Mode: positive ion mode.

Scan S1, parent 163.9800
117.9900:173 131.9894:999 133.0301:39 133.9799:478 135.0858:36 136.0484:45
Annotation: Probably not a sample metabolite as such: chromium adduct ion, CrC5H6NO2+. Eluted at 19.9 min.

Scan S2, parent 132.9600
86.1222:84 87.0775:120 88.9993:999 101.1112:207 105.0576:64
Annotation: Likely inorganic or metal-containing ion. This scan alone may not settle the call. Eluted at 19.9 min.

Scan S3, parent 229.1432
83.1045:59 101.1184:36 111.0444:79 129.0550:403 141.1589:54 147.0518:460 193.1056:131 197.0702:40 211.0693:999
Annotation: Ion formula probably C12H21O4+. This scan alone may not settle the call. Much of the strong signal is not assigned to this ion. Eluted at 19.9 min.

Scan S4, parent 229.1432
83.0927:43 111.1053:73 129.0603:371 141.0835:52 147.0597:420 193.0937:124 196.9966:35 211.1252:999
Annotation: Ion formula probably C12H21O4+. This scan alone may not settle the call. Much of the strong signal is not assigned to this ion. Eluted at 19.9 min.

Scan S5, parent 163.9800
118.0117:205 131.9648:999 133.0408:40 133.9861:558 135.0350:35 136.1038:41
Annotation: Likely inorganic or metal-containing ion. Eluted at 19.9 min.

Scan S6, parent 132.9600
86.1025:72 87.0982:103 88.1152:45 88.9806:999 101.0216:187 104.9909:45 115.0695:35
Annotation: Likely inorganic or metal-containing ion. This scan alone may not settle the call. Eluted at 20.0 min.

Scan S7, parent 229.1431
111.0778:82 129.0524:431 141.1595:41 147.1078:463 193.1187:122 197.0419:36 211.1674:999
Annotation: Ion formula probably C12H21O4+. This scan alone may not settle the call. Much of the strong signal is not assigned to this ion. Eluted at 20.0 min.

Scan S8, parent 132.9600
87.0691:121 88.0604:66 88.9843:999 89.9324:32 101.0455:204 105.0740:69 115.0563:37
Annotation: Likely inorganic or metal-containing ion. This scan alone may not settle the call. Eluted at 20.0 min.

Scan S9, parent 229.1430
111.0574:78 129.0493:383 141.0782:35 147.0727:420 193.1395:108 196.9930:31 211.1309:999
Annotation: Ion formula probably C12H21O4+. This scan alone may not settle the call. Eluted at 20.0 min.
Peaks:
  211.1309: C12H19O3+

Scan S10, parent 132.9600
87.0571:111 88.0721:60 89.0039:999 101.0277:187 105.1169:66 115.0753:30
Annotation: Likely inorganic or metal-containing ion. This scan alone may not settle the call. Eluted at 20.0 min.

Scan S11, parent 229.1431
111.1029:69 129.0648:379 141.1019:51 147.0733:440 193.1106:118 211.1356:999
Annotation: Ion C12H21O4+, likely [M+H]+ of C12H20O4; structure open. Eluted at 20.0 min.

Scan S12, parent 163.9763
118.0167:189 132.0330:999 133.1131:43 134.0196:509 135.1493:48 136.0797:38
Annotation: Likely inorganic or metal-containing ion. This scan alone may not settle the call. Eluted at 20.0 min.

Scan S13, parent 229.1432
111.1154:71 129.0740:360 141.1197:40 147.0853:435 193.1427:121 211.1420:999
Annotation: Ion formula probably C12H21O4+. This scan alone may not settle the call. Much of the strong signal is not assigned to this ion. Eluted at 20.0 min.

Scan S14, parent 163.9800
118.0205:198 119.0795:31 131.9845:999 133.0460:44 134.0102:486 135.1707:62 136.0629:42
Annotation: Likely inorganic or metal-containing ion. This scan alone may not settle the call. Eluted at 20.0 min.

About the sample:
Organism or sample type: Homo sapiens
MS platform: LTQ Orbitrap Velos (Thermo Scientific)
Material: maternal plasma
Title: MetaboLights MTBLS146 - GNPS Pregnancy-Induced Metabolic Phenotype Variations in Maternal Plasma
